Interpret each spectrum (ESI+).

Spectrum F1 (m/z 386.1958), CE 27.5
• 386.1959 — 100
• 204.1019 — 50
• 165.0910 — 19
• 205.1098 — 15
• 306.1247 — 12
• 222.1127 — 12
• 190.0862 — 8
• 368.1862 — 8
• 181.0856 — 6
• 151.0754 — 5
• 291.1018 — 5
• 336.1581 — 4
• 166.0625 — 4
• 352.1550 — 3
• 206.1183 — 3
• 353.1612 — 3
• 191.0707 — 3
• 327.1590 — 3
[M+H]+ of C22H27NO5; best candidate, uncertain: Muramine, COc1cc2c(cc1OC)C(=O)Cc1ccc(OC)c(OC)c1CN(C)CC2. Class: Amaryllidaceae alkaloids. Confidence 0.64.
Candidates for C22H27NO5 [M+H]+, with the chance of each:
0.64 Muramine, COc1cc2c(cc1OC)C(=O)Cc1ccc(OC)c(OC)c1CN(C)CC2
0.05 COc1cc2c(cc1OC)C1C(c3ccc(OC)c(OC)c3CN1C)C(O)C2
0.04 COc1cc2c(cc1OC)CN(C)CCc1cc(OC)c(OC)cc1C(=O)C2
0.27 none of these
Peak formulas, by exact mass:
151.0754 C9H11O2+
165.0910 C10H13O2+
181.0856 C10H13O3+
190.0862 C11H12NO2+
191.0707 C11H11O3+
204.1019 C12H14NO2+
205.1098 C12H15NO2+•
206.1183 C12H16NO2+
222.1127 C12H16NO3+
291.1018 C19H15O3+ (loss of C3H13NO2)
306.1247 C20H18O3+•
327.1590 C20H23O4+ (loss of C2H5NO)
352.1550 C21H22NO4+ (loss of CH6O)
368.1862 C22H26NO4+ (loss of H2O)
386.1959 C22H28NO5+ precursor

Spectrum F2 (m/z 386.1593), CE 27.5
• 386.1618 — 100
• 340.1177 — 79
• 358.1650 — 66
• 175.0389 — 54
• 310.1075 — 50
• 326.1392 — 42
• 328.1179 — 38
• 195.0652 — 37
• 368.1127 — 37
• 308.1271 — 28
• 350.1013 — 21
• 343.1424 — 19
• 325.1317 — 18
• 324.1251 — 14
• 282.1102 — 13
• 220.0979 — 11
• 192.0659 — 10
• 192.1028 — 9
[M+H]+ of C21H23NO6; best candidate, uncertain: Polycarpine, COc1cc2c(cc1OC)C(=Cc1ccc(OC)c(OC)c1O)N(C=O)CC2. Confidence 0.50.
Candidates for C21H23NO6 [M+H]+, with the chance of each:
0.50 Polycarpine, COc1cc2c(cc1OC)C(=Cc1ccc(OC)c(OC)c1O)N(C=O)CC2
0.05 COc1cc2c(cc1OC)C(C(=O)c1cc(OC)c(OC)c(OC)c1)=NCC2
0.04 Gloriosine, COc1cc2c(c(OC)c1OC)-c1ccc(OC)c(=O)cc1C(NC=O)CC2
0.41 none of these
Peak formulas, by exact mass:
175.0389 C10H7O3+
192.0659 C10H10NO3+
192.1028 C11H14NO2+
195.0652 C10H11O4+
220.0979 C12H14NO3+
282.1102 C14H18O6+•
308.1271 C19H18NO3+ (loss of C2H6O3)
310.1075 C18H16NO4+ (loss of C3H8O2)
325.1317 C19H19NO4+•
326.1392 C19H20NO4+ (loss of C2H4O2)
328.1179 C18H18NO5+ (loss of C3H6O)
340.1177 C19H18NO5+ (loss of C2H6O)
343.1424 C19H21NO5+•
358.1650 C20H24NO5+ (loss of CO)
386.1618 C21H24NO6+ precursor

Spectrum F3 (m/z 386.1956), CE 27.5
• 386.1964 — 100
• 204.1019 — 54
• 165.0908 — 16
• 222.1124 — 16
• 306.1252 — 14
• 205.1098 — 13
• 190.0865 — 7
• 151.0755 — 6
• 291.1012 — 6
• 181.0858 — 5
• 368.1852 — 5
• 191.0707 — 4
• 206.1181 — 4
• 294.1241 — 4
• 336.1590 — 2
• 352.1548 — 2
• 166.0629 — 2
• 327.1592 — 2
[M+H]+ of C22H27NO5; best candidate, uncertain: Muramine, COc1cc2c(cc1OC)C(=O)Cc1ccc(OC)c(OC)c1CN(C)CC2. Class: Amaryllidaceae alkaloids. Confidence 0.64.
Candidates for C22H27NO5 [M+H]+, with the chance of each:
0.64 Muramine, COc1cc2c(cc1OC)C(=O)Cc1ccc(OC)c(OC)c1CN(C)CC2
0.05 COc1cc2c(cc1OC)C1C(c3ccc(OC)c(OC)c3CN1C)C(O)C2
0.04 COc1cc2c(cc1OC)CN(C)CCc1cc(OC)c(OC)cc1C(=O)C2
0.27 none of these
Peak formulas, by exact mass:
151.0755 C9H11O2+
165.0908 C10H13O2+
181.0858 C10H13O3+
190.0865 C11H12NO2+
191.0707 C11H11O3+
204.1019 C12H14NO2+
205.1098 C12H15NO2+•
206.1181 C12H16NO2+
222.1124 C12H16NO3+
291.1012 C19H15O3+ (loss of C3H13NO2)
306.1252 C20H18O3+•
336.1590 C21H22NO3+ (loss of CH6O2)
352.1548 C21H22NO4+ (loss of CH6O)
368.1852 C22H26NO4+ (loss of H2O)
386.1964 C22H28NO5+ precursor

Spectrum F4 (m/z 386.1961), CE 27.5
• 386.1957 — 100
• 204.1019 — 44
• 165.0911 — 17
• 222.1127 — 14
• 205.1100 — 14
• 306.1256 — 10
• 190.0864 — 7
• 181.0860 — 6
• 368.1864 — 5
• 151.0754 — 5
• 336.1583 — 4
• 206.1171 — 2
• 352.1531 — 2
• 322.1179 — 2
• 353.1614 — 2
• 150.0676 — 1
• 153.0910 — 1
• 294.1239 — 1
[M+H]+ of C22H27NO5; best candidate, uncertain: Muramine, COc1cc2c(cc1OC)C(=O)Cc1ccc(OC)c(OC)c1CN(C)CC2. Class: Amaryllidaceae alkaloids. Confidence 0.64.
Candidates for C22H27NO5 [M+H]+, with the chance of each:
0.64 Muramine, COc1cc2c(cc1OC)C(=O)Cc1ccc(OC)c(OC)c1CN(C)CC2
0.05 COc1cc2c(cc1OC)C1C(c3ccc(OC)c(OC)c3CN1C)C(O)C2
0.04 COc1cc2c(cc1OC)CN(C)CCc1cc(OC)c(OC)cc1C(=O)C2
0.27 none of these
Peak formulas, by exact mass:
151.0754 C9H11O2+
165.0911 C10H13O2+
181.0860 C10H13O3+
190.0864 C11H12NO2+
204.1019 C12H14NO2+
205.1100 C12H15NO2+•
206.1171 C12H16NO2+
222.1127 C12H16NO3+
306.1256 C20H18O3+•
336.1583 C21H22NO3+ (loss of CH6O2)
352.1531 C21H22NO4+ (loss of CH6O)
368.1864 C22H26NO4+ (loss of H2O)
386.1957 C22H28NO5+ precursor

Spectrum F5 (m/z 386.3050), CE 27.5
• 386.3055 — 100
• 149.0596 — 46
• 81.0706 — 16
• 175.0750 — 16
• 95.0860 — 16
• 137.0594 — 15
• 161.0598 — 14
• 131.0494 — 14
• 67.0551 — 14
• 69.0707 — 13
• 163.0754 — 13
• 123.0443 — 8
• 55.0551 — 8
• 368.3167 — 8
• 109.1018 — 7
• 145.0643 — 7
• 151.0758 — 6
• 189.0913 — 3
Low-mass fragments fit 151.0758 C9H11O2+, 123.0443 C7H7O2+, 109.1018 C8H13+, 95.0860 C7H11+.

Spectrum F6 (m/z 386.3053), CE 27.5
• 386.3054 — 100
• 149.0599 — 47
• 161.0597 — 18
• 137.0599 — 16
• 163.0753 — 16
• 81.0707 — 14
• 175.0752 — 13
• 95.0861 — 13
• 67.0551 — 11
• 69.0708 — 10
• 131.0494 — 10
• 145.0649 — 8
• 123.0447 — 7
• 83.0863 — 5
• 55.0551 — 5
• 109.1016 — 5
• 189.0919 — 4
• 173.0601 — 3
Ranked ion formulas (unconfirmed): C25H40NO2+, score 0.76. Under C25H40NO2+: main product ions: 189.0919 C12H13O2+, 175.0752 C11H11O2+, 173.0601 C11H9O2+, 163.0753 C10H11O2+, 161.0597 C10H9O2+, 149.0599 C9H9O2+, 145.0649 C10H9O+, 137.0599 C8H9O2+, 131.0494 C9H7O+, 123.0447 C7H7O2+, 109.1016 C8H13+, 95.0861 C7H11+, 83.0863 C6H11+, 81.0707 C6H9+, 69.0708 C5H9+, 67.0551 C5H7+, 55.0551 C4H7+.

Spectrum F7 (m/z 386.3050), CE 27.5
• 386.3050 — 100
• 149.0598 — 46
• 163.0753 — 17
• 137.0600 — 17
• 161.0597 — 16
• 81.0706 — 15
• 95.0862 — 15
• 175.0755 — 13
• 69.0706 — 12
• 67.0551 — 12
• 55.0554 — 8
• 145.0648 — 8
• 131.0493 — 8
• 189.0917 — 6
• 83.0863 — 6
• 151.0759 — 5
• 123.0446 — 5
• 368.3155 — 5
Ranked ion formulas (unconfirmed): C25H40NO2+, score 0.66. If right, neutral C25H39NO2, [M+H]+. Under C25H40NO2+: fragments: 189.0917 C12H13O2+, 175.0755 C11H11O2+, 163.0753 C10H11O2+, 161.0597 C10H9O2+, 151.0759 C9H11O2+, 149.0598 C9H9O2+, 145.0648 C10H9O+, 137.0600 C8H9O2+, 131.0493 C9H7O+, 123.0446 C7H7O2+, 95.0862 C7H11+, 83.0863 C6H11+, 81.0706 C6H9+, 69.0706 C5H9+, 67.0551 C5H7+.

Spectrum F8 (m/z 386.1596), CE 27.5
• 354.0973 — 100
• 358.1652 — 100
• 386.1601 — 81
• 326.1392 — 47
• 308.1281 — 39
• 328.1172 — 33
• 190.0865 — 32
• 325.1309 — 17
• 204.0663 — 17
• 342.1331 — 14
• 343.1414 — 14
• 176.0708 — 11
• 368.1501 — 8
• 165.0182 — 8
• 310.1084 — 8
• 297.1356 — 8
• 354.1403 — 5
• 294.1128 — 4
The ion is C21H24NO6+. Confidence 0.99.
Peak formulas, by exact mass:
165.0182 C8H5O4+
176.0708 C10H10NO2+
190.0865 C11H12NO2+
204.0663 C11H10NO3+
308.1281 C19H18NO3+ (loss of C2H6O3)
310.1084 C18H16NO4+ (loss of C3H8O2)
325.1309 C19H19NO4+•
326.1392 C19H20NO4+ (loss of C2H4O2)
328.1172 C18H18NO5+ (loss of C3H6O)
342.1331 C19H20NO5+ (loss of C2H4O)
343.1414 C19H21NO5+•
358.1652 C20H24NO5+ (loss of CO)
368.1501 C21H22NO5+ (loss of H2O)
386.1601 C21H24NO6+ precursor

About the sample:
Species named by the depositors: Coptis chinensis
Acquired on: Q Exactive
Dataset: Reference metabolome of Coptis chinensis, several tissues, redundant spectra removed
